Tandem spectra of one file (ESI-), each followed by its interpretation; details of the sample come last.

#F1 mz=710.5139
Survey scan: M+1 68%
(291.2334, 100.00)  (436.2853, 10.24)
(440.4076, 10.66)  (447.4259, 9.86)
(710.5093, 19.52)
Ion formula probably C40H73NO7P-. Another ion of the same compound would help confirm this. Estimated probability 0.66. Eluted at 571 s. Collision energy 25.
Peak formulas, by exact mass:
  291.2334: C19H31O2-
  710.5093: C40H73NO7P- precursor

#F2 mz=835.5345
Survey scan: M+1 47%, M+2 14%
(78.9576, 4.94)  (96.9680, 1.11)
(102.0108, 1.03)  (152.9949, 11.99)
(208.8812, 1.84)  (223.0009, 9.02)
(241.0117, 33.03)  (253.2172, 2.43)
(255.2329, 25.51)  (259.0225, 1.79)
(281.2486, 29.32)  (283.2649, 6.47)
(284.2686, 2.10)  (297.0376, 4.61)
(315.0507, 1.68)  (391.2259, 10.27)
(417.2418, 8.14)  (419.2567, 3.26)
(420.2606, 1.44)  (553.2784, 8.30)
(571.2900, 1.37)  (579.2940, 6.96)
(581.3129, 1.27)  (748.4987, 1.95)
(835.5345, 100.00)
Composition C46H77NO10P-; not identified further. Class: Glycerophospholipids. The selected precursor is its M+1 isotope peak. Estimated probability 0.94. Eluted at 487 s. Collision energy 25.

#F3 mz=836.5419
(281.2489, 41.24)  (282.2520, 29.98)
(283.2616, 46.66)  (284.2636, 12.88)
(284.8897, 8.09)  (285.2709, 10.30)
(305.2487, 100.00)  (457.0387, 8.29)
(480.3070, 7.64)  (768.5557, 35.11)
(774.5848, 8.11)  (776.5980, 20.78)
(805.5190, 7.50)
Tentatively the lipid PE 38:3 (C43H80NO8P, [M-H+HCOONa]-). Another ion of the same compound would help confirm this. Estimated probability 0.52. The spectrum may be mixed. Eluted at 641 s. Collision energy 25.
Peak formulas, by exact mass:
  281.2489: C18H33O2-
  305.2487: C20H33O2-
  480.3070: C21H48NNaO7P-
  768.5557: C43H79NO8P-

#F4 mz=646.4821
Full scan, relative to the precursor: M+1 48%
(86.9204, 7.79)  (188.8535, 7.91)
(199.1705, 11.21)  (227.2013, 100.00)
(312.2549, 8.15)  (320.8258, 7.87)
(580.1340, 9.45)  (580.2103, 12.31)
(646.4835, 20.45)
Likely the lipid PE O-30:1 (C35H70NO7P, [M-H]-). Estimated probability 0.74. Eluted at 547 s. Collision energy 25.
Peak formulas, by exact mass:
  199.1705: C12H23O2-
  227.2013: C14H27O2-
  312.2549: C18H34NO3-
  646.4835: C35H69NO7P- precursor

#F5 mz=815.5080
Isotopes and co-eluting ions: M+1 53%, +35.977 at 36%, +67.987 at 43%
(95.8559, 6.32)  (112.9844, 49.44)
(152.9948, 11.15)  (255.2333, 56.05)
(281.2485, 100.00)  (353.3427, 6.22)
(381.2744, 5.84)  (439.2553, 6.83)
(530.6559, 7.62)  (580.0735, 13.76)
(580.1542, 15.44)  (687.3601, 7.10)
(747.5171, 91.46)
Ion formula probably C41H77NaO12P-. Eluted at 505 s. Collision energy 25.
Peak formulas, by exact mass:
  255.2333: C16H31O2-
  281.2485: C18H33O2-
  353.3427: C23H45O2-

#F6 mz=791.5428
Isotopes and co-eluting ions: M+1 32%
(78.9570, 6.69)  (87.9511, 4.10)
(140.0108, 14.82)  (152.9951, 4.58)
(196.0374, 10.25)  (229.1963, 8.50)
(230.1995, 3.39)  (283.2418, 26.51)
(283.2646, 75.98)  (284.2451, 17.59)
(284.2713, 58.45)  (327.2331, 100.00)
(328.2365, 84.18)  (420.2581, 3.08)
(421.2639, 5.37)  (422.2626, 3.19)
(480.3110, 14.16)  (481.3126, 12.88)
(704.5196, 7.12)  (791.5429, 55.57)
Lipid PE 40:6 (C45H78NO8P, [M-H]-); chains and positions are not fixed. The selected precursor is its M+1 isotope peak. Estimated probability 0.92. Eluted at 572 s. Collision energy 25.

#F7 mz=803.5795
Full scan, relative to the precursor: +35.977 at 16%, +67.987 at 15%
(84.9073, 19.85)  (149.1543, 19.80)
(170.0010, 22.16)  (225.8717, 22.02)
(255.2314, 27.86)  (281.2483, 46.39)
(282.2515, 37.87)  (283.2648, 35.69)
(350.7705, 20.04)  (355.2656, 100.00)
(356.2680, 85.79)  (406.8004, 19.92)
Composition C47H81NO7P-; not identified further. The selected precursor is its M+1 isotope peak. Eluted at 649 s. Collision energy 25.

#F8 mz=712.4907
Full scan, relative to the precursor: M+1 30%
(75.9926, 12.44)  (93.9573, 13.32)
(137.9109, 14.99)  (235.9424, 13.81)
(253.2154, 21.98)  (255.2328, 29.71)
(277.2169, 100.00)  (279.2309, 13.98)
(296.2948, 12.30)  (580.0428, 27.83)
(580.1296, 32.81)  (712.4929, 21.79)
Ion formula probably C39H71NO8P-. Eluted at 484 s. Collision energy 25.

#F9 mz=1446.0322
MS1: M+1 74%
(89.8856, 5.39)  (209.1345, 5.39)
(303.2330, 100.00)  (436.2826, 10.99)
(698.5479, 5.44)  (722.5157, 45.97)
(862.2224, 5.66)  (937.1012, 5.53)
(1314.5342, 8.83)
Tentatively the lipid PE O-36:5 (C41H74NO7P, [2M-H]-). Another ion of the same compound would help confirm this. Estimated probability 0.70. Eluted at 555 s. Collision energy 25.
Peak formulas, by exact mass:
  303.2330: C20H31O2-
  436.2826: C21H43NO6P-

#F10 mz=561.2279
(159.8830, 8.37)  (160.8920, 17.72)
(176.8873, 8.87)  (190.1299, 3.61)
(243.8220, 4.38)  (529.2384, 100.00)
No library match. No confident formula. Eluted at 491 s. Collision energy 25.

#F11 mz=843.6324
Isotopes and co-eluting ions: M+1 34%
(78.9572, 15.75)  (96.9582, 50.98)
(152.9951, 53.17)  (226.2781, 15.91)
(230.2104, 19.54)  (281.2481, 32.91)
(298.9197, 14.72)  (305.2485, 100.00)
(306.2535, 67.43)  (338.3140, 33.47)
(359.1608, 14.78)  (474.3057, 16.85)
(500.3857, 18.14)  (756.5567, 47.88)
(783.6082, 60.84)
Ion formula probably C47H89NO9P-. The selected precursor is its M+1 isotope peak. Eluted at 652 s. Collision energy 25.

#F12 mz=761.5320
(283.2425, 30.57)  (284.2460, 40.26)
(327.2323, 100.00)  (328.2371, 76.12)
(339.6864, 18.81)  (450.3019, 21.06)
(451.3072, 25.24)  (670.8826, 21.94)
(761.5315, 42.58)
Composition C44H75NO7P-; not identified further. The selected precursor is its M+1 isotope peak. Eluted at 566 s. Collision energy 25.

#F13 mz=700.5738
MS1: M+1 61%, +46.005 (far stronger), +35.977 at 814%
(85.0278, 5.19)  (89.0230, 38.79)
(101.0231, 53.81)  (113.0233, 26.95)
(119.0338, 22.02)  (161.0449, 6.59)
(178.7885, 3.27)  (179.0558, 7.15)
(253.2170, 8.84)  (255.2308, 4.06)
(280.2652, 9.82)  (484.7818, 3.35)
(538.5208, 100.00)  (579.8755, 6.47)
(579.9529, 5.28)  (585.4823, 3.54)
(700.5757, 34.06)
Ion C40H78NO8-, likely [M-H]- of C40H79NO8; structure open. Eluted at 539 s. Collision energy 25.

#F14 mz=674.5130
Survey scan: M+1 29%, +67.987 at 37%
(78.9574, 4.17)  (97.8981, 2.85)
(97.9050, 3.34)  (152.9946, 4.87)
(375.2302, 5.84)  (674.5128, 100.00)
Ion C37H73NO7P-, likely [M-H]- of C37H74NO7P; structure open. Eluted at 490 s. Collision energy 25.

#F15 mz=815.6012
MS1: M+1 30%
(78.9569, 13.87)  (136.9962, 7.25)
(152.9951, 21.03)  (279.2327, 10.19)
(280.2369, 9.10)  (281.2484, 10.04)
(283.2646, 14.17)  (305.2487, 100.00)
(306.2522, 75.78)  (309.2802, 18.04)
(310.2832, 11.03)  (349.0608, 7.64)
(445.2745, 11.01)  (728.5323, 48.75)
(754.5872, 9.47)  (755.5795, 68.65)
Ion formula probably C45H85NO9P-. The selected precursor is its M+1 isotope peak. Eluted at 579 s. Collision energy 25.

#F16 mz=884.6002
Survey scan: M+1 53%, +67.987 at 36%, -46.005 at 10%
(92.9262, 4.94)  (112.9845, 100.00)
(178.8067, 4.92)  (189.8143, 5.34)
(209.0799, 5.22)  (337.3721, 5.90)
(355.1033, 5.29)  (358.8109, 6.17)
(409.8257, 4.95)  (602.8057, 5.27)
Ion formula probably C46H88NNaO11P-. Another ion of the same compound would help confirm this. Eluted at 618 s. Collision energy 25.

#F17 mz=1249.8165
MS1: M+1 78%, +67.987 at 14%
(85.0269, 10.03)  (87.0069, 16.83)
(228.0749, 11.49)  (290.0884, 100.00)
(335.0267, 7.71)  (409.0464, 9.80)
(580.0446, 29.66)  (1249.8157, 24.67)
[M-H]- of C64H118N2O21; a weak lead is GM3 d18:1/23:0, CCCCCCCCCCCCCC=CC(O)C(COC1OC(CO)C(OC2OC(CO)C(O)C(OC3(C(=O)O)CC(O)C(NC(C)=O)C(C(O)C(O)CO)O3)C2O)C(O)C1O)NC(=O)CCCCCCCCCCCCCCCCCCCCCC or something close to it. Estimated probability 0.51. Eluted at 630 s. Collision energy 25.
Ranked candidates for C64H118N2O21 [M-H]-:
  GM3 d18:1/23:0, CCCCCCCCCCCCCC=CC(O)C(COC1OC(CO)C(OC2OC(CO)C(O)C(OC3(C(=O)O)CC(O)C(NC(C)=O)C(C(O)C(O)CO)O3)C2O)C(O)C1O)NC(=O)CCCCCCCCCCCCCCCCCCCCCC: 0.42
  GM3 d20:1/21:0, CCCCCCCCCCCCCCCC=CC(O)C(COC1OC(CO)C(OC2OC(CO)C(O)C(OC3(C(=O)O)CC(O)C(NC(C)=O)C(C(O)C(O)CO)O3)C2O)C(O)C1O)NC(=O)CCCCCCCCCCCCCCCCCCCC: 0.21
  none of these: 0.37
Peak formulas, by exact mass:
  228.0749: C9H12N2O5-•
  290.0884: C11H16NO8-
  1249.8157: C64H117N2O21- precursor

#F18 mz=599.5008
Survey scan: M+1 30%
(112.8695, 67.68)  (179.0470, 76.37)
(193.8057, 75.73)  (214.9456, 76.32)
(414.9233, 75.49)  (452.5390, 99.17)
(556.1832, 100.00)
Reads as inorganic or metal-containing ion. Estimated probability 0.65. Eluted at 574 s. Collision energy 25.

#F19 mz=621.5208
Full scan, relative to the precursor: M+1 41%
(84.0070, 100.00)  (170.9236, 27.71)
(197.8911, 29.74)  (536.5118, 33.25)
Reads as inorganic or metal-containing ion. Estimated probability 0.65. Eluted at 575 s. Collision energy 25.

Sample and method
Sample origin: Homo sapiens
Mass spectrometer: Thermo Q Exactive Orbitrap
Study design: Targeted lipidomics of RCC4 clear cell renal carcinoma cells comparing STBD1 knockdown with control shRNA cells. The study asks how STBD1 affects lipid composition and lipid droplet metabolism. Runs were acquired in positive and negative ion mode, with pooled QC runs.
Sample: material: renal cancer cells; extract: methanol-chloroform lipid extraction; genotype: STBD1 knockdown (shSTBD1); method: negative ion mode; strain: RCC4; medium: DMEM with 10% fetal bovine serum
Title: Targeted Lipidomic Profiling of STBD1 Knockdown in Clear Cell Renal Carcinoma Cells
